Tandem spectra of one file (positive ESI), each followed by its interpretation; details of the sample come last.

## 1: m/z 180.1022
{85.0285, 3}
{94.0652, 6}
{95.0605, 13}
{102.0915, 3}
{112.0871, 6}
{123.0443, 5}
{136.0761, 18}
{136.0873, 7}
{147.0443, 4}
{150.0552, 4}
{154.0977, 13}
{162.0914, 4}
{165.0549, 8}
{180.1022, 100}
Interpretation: C10H14NO2+; most likely C10H13NO2 as [M+H]+. No structure assigned. RT = 29 s

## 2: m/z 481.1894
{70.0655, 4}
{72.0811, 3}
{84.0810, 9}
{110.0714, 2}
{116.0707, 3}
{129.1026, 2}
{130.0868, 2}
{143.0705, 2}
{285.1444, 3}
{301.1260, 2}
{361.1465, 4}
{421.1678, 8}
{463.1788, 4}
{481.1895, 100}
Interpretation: Mass differences fit H2O to 463.1788, C2H4O2 to 421.1678, C6H12O6 to 301.1260. By mass alone: 143.0705 C7H11O3+, 130.0868 C6H12NO2+, 129.1026 C6H13N2O+, 116.0707 C5H10NO2+, 110.0714 C5H8N3+, 84.0810 C5H10N+, 72.0811 C4H10N+, 70.0655 C4H8N+. Formula: undetermined. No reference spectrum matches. RT = 29 s

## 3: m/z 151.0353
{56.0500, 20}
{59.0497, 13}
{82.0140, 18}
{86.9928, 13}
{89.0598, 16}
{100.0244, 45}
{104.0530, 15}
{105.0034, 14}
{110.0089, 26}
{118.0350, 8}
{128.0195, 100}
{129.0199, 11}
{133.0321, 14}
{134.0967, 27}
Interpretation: Likely magnesium adduct ion: MgC5H7N2O2+. A better scan would help confirm this. RT = 29 s

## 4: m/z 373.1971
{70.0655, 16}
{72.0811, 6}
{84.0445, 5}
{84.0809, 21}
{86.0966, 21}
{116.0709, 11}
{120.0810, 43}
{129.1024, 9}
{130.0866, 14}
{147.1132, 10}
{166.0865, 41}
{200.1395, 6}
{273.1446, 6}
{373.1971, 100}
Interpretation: Ranked ion formulas (unconfirmed): C17H29N2O7+, score 0.51. If C17H29N2O7+: fragment formulas: 273.1446 C12H21N2O5+, 166.0865 C9H12NO2+, 147.1132 C6H15N2O2+, 130.0866 C6H12NO2+, 129.1024 C6H13N2O+, 120.0810 C8H10N+, 116.0709 C5H10NO2+, 86.0966 C5H12N+, 84.0809 C5H10N+, 84.0445 C4H6NO+, 72.0811 C4H10N+, 70.0655 C4H8N+. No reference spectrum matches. RT = 31 s

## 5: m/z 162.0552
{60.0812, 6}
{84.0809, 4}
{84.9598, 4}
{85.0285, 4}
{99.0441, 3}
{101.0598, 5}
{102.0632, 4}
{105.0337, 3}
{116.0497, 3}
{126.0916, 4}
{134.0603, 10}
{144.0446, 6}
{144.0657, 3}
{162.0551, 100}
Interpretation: C9H8NO2+; most likely C9H7NO2 as [M+H]+. No structure assigned. RT = 32 s

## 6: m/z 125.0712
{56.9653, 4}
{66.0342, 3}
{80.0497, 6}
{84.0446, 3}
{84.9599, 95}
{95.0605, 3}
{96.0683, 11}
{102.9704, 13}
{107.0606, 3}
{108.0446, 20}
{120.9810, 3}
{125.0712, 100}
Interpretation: C6H9N2O+; most likely C6H8N2O as [M+H]+. No structure assigned. RT = 33 s

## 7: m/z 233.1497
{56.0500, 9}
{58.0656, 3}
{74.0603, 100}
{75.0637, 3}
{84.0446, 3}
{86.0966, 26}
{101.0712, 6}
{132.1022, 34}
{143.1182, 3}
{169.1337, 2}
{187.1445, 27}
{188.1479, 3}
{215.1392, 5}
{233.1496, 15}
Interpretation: C10H21N2O4+; most likely C10H20N2O4 as [M+H]+. No structure assigned. Likely class: Carboxylic acids and derivatives. RT = 34 s.
Peaks:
- m/z 233.1496 C10H21N2O4+ precursor
- m/z 215.1392 C10H19N2O3+ loss of H2O
- m/z 187.1445 C9H19N2O2+ loss of CH2O2
- m/z 132.1022 C6H14NO2+
- m/z 101.0712 C4H9N2O+
- m/z 86.0966 C5H12N+
- m/z 74.0603 C3H8NO+
- m/z 56.0500 C3H6N+
Candidates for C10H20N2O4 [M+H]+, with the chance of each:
- Threonylleucine, CC(C)CC(NC(=O)C(N)C(C)O)C(=O)O 0.30
- Thr-Ile, CCC(C)C(NC(=O)C(N)C(C)O)C(=O)O 0.10
- not listed 0.60

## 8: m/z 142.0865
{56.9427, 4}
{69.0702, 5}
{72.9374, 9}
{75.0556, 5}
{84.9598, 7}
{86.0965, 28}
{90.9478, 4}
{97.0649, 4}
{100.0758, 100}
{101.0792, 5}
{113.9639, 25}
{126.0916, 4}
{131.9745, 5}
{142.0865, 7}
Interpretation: C7H12NO2+; most likely C7H11NO2 as [M+H]+. No structure assigned. RT = 35 s.
Peaks:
- m/z 142.0865 C7H12NO2+ precursor
- m/z 100.0758 C5H10NO+ loss of C2H2O
- m/z 97.0649 C6H9O+ loss of CH3NO
- m/z 86.0965 C5H12N+ loss of C2O2
- m/z 69.0702 C5H9+ loss of C2H3NO2

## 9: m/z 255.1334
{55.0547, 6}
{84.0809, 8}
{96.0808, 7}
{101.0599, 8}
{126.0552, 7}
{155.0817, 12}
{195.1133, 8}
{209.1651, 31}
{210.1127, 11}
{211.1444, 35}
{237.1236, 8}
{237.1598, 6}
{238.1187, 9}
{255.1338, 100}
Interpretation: Best ion formula, uncertain: C12H19N2O4+. A better scan would help confirm this. RT = 35 s.
Peaks:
- m/z 255.1338 C12H19N2O4+ precursor
- m/z 237.1236 C12H17N2O3+ loss of H2O
- m/z 211.1444 C11H19N2O2+ loss of CO2
- m/z 210.1127 C11H16NO3+ loss of CH3NO
- m/z 195.1133 C10H15N2O2+ loss of C2H4O2
- m/z 155.0817 C7H11N2O2+
- m/z 126.0552 C6H8NO2+
- m/z 101.0599 C5H9O2+
- m/z 96.0808 C6H10N+
- m/z 84.0809 C5H10N+
- m/z 55.0547 C4H7+
Candidates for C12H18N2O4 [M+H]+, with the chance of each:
- Furosine, NC(CCCCNCC(=O)c1ccco1)C(=O)O 0.05
- Pyridosine, Cc1cc(=O)c(O)cn1CCCCC(N)C(=O)O 0.03
- pyrraline, NC(CCCCn1c(C=O)ccc1CO)C(=O)O 0.03
- not listed 0.89

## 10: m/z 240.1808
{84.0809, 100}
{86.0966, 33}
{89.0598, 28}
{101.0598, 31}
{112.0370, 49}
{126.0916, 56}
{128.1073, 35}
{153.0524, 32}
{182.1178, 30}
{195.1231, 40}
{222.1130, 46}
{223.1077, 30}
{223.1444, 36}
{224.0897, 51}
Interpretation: The ion is C10H26NO5+. A better scan would help confirm this. RT = 36 s

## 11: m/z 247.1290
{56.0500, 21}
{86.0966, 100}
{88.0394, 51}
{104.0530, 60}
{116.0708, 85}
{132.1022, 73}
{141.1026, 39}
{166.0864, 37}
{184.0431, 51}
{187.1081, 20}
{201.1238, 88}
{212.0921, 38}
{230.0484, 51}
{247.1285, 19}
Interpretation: [M+H]+ of C10H18N2O5; a weak lead is Asp-Ile, CCC(C)C(NC(=O)C(N)CC(=O)O)C(=O)O or something close to it. Likely class: Carboxylic acids and derivatives. RT = 37 s.
Peaks:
- m/z 247.1285 C10H19N2O5+ precursor
- m/z 212.0921 C10H14NO4+ loss of H2O + NH3
- m/z 201.1238 C9H17N2O3+ loss of CH2O2
- m/z 187.1081 C8H15N2O3+ loss of C2H4O2
- m/z 166.0864 C9H12NO2+ loss of CH7NO3
- m/z 141.1026 C7H13N2O+
- m/z 132.1022 C6H14NO2+
- m/z 116.0708 C5H10NO2+
- m/z 88.0394 C3H6NO2+
- m/z 86.0966 C5H12N+
- m/z 56.0500 C3H6N+
Candidates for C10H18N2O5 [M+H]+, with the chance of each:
- Asp-Ile, CCC(C)C(NC(=O)C(N)CC(=O)O)C(=O)O 0.62
- aspartylleucine, CC(C)CC(NC(=O)C(N)CC(=O)O)C(=O)O 0.11
- not listed 0.27

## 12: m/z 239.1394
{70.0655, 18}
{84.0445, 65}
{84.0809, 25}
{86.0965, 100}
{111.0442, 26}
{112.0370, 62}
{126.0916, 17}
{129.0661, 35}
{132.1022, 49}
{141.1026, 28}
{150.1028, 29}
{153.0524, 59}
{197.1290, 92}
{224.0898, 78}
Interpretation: Best ion formula, uncertain: C12H19N2O3+. RT = 37 s.
Peaks:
- m/z 197.1290 C10H17N2O2+ loss of C2H2O
- m/z 141.1026 C7H13N2O+ loss of C5H6O2
- m/z 132.1022 C6H14NO2+
- m/z 129.0661 C5H9N2O2+
- m/z 126.0916 C7H12NO+
- m/z 111.0442 C6H7O2+
- m/z 86.0965 C5H12N+
- m/z 84.0809 C5H10N+
- m/z 84.0445 C4H6NO+
- m/z 70.0655 C4H8N+
Candidates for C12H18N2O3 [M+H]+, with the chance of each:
- 4-(2-oxo-2-piperidin-1-ylethyl)piperidine-2,6-dione, O=C1CC(CC(=O)N2CCCCC2)CC(=O)N1 0.15
- not listed 0.85

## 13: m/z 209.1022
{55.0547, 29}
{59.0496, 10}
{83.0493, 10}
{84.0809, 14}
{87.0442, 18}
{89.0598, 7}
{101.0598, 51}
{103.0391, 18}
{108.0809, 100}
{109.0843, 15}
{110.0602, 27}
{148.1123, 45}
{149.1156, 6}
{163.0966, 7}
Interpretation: By mass alone: 110.0602 C6H8NO+, 108.0809 C7H10N+, 103.0391 C4H7O3+, 101.0598 C5H9O2+, 89.0598 C4H9O2+, 87.0442 C4H7O2+, 84.0809 C5H10N+, 59.0496 C3H7O+, 55.0547 C4H7+. Formula: undetermined. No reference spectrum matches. RT = 38 s

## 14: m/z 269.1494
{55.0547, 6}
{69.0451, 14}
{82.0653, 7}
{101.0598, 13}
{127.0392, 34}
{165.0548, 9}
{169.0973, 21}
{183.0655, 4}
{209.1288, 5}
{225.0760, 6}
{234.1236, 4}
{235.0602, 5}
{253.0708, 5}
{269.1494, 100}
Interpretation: Best ion formula, uncertain: C13H21N2O4+. RT = 38 s.
Peaks:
- m/z 269.1494 C13H21N2O4+ precursor
- m/z 209.1288 C11H17N2O2+ loss of C2H4O2
- m/z 183.0655 C9H11O4+ loss of C4H10N2
- m/z 169.0973 C8H13N2O2+
- m/z 165.0548 C9H9O3+
- m/z 127.0392 C6H7O3+
- m/z 101.0598 C5H9O2+
- m/z 82.0653 C5H8N+
- m/z 69.0451 C3H5N2+
- m/z 55.0547 C4H7+

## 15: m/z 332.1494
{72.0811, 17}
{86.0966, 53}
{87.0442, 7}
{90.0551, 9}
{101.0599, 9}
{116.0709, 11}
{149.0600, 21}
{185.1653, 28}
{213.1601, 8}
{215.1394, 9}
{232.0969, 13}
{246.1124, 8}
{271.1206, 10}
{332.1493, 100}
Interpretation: Best ion formula, uncertain: C18H22NO5+. A better scan would help confirm this. RT = 40 s.
Peaks:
- m/z 332.1493 C18H22NO5+ precursor
- m/z 271.1206 C16H17NO3+•
- m/z 246.1124 C14H16NO3+ loss of C4H6O2
- m/z 232.0969 C13H14NO3+
- m/z 149.0600 C9H9O2+
- m/z 116.0709 C5H10NO2+
- m/z 101.0599 C5H9O2+
- m/z 90.0551 C3H8NO2+
- m/z 87.0442 C4H7O2+
- m/z 86.0966 C5H12N+
- m/z 72.0811 C4H10N+

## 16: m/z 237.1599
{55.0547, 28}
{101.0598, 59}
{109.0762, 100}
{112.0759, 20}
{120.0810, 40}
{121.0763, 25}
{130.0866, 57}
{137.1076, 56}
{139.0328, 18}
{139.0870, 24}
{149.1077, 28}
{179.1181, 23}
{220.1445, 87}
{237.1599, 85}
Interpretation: C13H21N2O2+; most likely C13H20N2O2 as [M+H]+. No structure assigned. RT = 42 s.
Peaks:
- m/z 237.1599 C13H21N2O2+ precursor
- m/z 179.1181 C10H15N2O+ loss of C3H6O
- m/z 149.1077 C9H13N2+ loss of C4H8O2
- m/z 139.0870 C7H11N2O+ loss of C6H10O
- m/z 137.1076 C8H13N2+
- m/z 130.0866 C6H12NO2+
- m/z 121.0763 C7H9N2+
- m/z 120.0810 C8H10N+
- m/z 112.0759 C6H10NO+
- m/z 109.0762 C6H9N2+
- m/z 101.0598 C5H9O2+
- m/z 55.0547 C4H7+

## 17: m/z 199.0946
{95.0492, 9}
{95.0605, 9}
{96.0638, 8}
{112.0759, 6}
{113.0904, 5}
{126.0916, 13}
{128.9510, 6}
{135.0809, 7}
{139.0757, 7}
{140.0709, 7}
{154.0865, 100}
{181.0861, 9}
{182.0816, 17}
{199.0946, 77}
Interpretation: Best ion formula, uncertain: C8H16NaO4+. Another ion of the same compound would help confirm this. Some main peaks are unassigned, so the spectrum may be mixed. RT = 44 s

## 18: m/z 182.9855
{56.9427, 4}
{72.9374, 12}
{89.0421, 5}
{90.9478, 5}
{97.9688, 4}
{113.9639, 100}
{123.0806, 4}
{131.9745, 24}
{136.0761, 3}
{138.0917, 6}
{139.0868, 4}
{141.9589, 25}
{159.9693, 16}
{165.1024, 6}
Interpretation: Likely inorganic or metal-containing ion. RT = 44 s

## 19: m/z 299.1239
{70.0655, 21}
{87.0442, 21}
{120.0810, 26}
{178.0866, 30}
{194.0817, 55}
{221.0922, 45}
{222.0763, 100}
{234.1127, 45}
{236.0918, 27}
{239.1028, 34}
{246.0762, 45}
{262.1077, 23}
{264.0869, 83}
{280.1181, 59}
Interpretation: Best ion formula, uncertain: C13H19N2O6+. A better scan would help confirm this. RT = 46 s.
Peaks:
- m/z 264.0869 C13H14NO5+ loss of H2O + NH3
- m/z 246.0762 C13H12NO4+ loss of 2 H2O + NH3
- m/z 239.1028 C11H15N2O4+ loss of C2H4O2
- m/z 236.0918 C12H14NO4+ loss of CH5NO2
- m/z 222.0763 C11H12NO4+ loss of C2H7NO2
- m/z 221.0922 C11H13N2O3+ loss of C2H6O3
- m/z 194.0817 C10H12NO3+
- m/z 178.0866 C10H12NO2+
- m/z 120.0810 C8H10N+
- m/z 87.0442 C4H7O2+
- m/z 70.0655 C4H8N+

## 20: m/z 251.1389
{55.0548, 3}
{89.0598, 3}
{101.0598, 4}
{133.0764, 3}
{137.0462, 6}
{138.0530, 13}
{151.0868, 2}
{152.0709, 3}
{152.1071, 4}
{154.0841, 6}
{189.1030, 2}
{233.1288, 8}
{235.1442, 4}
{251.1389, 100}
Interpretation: The ion is C13H19N2O3+. A better scan would help confirm this. RT = 46 s.
Peaks:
- m/z 251.1389 C13H19N2O3+ precursor
- m/z 233.1288 C13H17N2O2+ loss of H2O
- m/z 189.1030 C11H13N2O+ loss of C2H6O2
- m/z 152.1071 C9H14NO+ loss of C4H5NO2
- m/z 152.0709 C8H10NO2+ loss of C5H9NO
- m/z 151.0868 C8H11N2O+
- m/z 133.0764 C8H9N2+
- m/z 101.0598 C5H9O2+
- m/z 55.0548 C4H7+
Candidates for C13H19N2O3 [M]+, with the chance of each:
- O=C(O)CNC(=O)CCCCC[n+]1ccccc1 (in silico) 0.13
- not listed 0.87

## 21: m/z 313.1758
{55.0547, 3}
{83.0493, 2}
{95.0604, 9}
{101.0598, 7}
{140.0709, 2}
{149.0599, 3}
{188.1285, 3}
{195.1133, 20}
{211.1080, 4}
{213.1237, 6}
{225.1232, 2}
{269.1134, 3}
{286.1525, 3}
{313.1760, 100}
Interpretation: Best ion formula, uncertain: C15H25N2O5+. A better scan would help confirm this. RT = 47 s.
Peaks:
- m/z 313.1760 C15H25N2O5+ precursor
- m/z 286.1525 C13H22N2O5+•
- m/z 269.1134 C12H17N2O5+ loss of C3H8
- m/z 225.1232 C11H17N2O3+ loss of C4H8O2
- m/z 213.1237 C10H17N2O3+
- m/z 211.1080 C10H15N2O3+
- m/z 195.1133 C10H15N2O2+
- m/z 188.1285 C9H18NO3+
- m/z 149.0599 C9H9O2+
- m/z 140.0709 C7H10NO2+
- m/z 101.0598 C5H9O2+
- m/z 95.0604 C5H7N2+
- m/z 83.0493 C5H7O+
- m/z 55.0547 C4H7+

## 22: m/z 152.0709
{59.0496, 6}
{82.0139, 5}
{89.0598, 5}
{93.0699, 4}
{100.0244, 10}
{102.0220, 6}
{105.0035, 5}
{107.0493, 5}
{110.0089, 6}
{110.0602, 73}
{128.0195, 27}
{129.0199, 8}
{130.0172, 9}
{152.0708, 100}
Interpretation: Likely Acetaminophen, CC(=O)Nc1ccc(O)cc1 or a close isomer (C8H9NO2, [M+H]+). RT = 49 s.
Peaks:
- m/z 152.0708 C8H10NO2+ precursor
- m/z 110.0602 C6H8NO+ loss of C2H2O
- m/z 107.0493 C7H7O+ loss of CH3NO
- m/z 93.0699 C7H9+ loss of CHNO2
- m/z 59.0496 C3H7O+ loss of C5H3NO
Candidates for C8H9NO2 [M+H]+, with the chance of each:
- Acetaminophen, CC(=O)Nc1ccc(O)cc1 0.25
- not listed 0.75

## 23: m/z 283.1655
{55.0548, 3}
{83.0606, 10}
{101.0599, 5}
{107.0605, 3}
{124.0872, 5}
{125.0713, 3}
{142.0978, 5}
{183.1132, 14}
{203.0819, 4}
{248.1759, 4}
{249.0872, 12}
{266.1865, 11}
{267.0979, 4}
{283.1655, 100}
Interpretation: C14H23N2O4+; most likely C14H22N2O4 as [M+H]+. No structure assigned. A better scan would help confirm this. RT = 49 s.
Peaks:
- m/z 283.1655 C14H23N2O4+ precursor
- m/z 203.0819 C11H11N2O2+ loss of C3H12O2
- m/z 183.1132 C9H15N2O2+
- m/z 125.0713 C6H9N2O+
- m/z 107.0605 C6H7N2+
- m/z 101.0599 C5H9O2+
- m/z 83.0606 C4H7N2+
- m/z 55.0548 C4H7+

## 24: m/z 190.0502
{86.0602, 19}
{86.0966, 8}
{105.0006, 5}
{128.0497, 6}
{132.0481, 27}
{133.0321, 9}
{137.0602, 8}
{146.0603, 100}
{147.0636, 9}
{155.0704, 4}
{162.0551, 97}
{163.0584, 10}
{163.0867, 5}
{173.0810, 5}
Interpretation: [M+H]+ of C10H7NO3; best candidate, uncertain: Kynurenic acid, O=C(O)c1cc(=O)c2ccccc2[nH]1. Likely class: Quinolines and derivatives. RT = 50 s.
Peaks:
- m/z 162.0551 C9H8NO2+ loss of CO
- m/z 146.0603 C9H8NO+ loss of CO2
- m/z 128.0497 C9H6N+ loss of CH2O3
Candidates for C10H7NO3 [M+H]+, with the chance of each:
- Kynurenic acid, O=C(O)c1cc(=O)c2ccccc2[nH]1 0.55
- 8-hydroxy-2-quinolinecarboxylic acid, O=C(O)c1ccc2cccc(O)c2n1 0.05
- not listed 0.40

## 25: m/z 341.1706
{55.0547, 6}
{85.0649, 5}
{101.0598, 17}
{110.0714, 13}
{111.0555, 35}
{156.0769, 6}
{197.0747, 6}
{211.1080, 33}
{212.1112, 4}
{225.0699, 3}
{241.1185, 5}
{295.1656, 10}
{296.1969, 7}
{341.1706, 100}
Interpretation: [M+H]+ of C16H24N2O6; best candidate, uncertain: Miridesap, O=C(O)C1CCCN1C(=O)CCCCC(=O)N1CCCC1C(=O)O. A better scan would help confirm this. RT = 51 s.
Peaks:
- m/z 341.1706 C16H25N2O6+ precursor
- m/z 295.1656 C15H23N2O4+ loss of CH2O2
- m/z 241.1185 C11H17N2O4+
- m/z 211.1080 C10H15N2O3+
- m/z 111.0555 C5H7N2O+
- m/z 101.0598 C5H9O2+
- m/z 85.0649 C5H9O+
- m/z 55.0547 C4H7+
Candidates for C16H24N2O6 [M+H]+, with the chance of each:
- Miridesap, O=C(O)C1CCCN1C(=O)CCCCC(=O)N1CCCC1C(=O)O 0.51
- not listed 0.49

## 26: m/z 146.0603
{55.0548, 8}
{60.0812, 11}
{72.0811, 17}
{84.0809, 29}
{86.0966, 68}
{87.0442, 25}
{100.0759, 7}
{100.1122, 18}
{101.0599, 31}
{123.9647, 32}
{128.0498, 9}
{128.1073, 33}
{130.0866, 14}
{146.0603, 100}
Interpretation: The ion is C9H8NO+. A better scan would help confirm this. Some main peaks are unassigned, so the spectrum may be mixed. RT = 52 s

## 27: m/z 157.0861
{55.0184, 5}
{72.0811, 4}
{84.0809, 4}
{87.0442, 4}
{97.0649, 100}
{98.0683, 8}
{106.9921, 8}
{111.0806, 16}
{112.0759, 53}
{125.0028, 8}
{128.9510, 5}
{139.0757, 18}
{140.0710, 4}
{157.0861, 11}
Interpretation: C8H13O3+; most likely C8H12O3 as [M+H]+. No structure assigned. A better scan would help confirm this. RT = 52 s.
Peaks:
- m/z 157.0861 C8H13O3+ precursor
- m/z 139.0757 C8H11O2+ loss of H2O
- m/z 111.0806 C7H11O+ loss of CH2O2
- m/z 97.0649 C6H9O+ loss of C2H4O2
- m/z 87.0442 C4H7O2+ loss of C4H6O
- m/z 55.0184 C3H3O+

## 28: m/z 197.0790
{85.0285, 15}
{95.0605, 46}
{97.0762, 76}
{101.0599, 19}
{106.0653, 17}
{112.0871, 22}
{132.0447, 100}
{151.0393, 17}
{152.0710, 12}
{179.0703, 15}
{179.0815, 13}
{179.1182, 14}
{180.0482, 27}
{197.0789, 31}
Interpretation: Best ion formula, uncertain: C8H14NaO4+. A better scan would help confirm this. RT = 53 s

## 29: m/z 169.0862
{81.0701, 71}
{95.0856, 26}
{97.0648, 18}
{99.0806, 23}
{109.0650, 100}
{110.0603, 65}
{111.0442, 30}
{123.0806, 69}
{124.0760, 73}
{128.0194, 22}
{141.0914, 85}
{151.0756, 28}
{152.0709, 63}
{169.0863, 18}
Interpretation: C9H13O3+; most likely C9H12O3 as [M+H]+. No structure assigned. RT = 55 s.
Peaks:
- m/z 169.0863 C9H13O3+ precursor
- m/z 151.0756 C9H11O2+ loss of H2O
- m/z 141.0914 C8H13O2+ loss of CO
- m/z 123.0806 C8H11O+ loss of CH2O2
- m/z 111.0442 C6H7O2+ loss of C3H6O
- m/z 109.0650 C7H9O+ loss of C2H4O2
- m/z 99.0806 C6H11O+ loss of C3H2O2
- m/z 97.0648 C6H9O+ loss of C3H4O2
- m/z 95.0856 C7H11+ loss of C2H2O3
- m/z 81.0701 C6H9+ loss of C3H4O3

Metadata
Organism: Homo sapiens
MS platform: Q Exactive
Study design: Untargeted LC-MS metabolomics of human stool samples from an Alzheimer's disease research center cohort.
Material: stool
Dataset: U19 Stanford ADRC Samples
